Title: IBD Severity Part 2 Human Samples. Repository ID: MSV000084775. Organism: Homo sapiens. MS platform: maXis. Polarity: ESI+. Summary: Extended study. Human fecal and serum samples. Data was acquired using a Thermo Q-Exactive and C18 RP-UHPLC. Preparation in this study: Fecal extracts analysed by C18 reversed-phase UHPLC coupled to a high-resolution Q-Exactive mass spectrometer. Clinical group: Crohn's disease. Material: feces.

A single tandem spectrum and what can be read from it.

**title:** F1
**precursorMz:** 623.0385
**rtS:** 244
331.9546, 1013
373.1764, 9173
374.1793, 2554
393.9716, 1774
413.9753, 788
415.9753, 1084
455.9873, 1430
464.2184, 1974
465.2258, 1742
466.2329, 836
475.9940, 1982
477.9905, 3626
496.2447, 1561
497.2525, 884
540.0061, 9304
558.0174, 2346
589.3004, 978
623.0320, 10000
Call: Reads as inorganic or metal-containing ion. This scan alone may not settle the call.
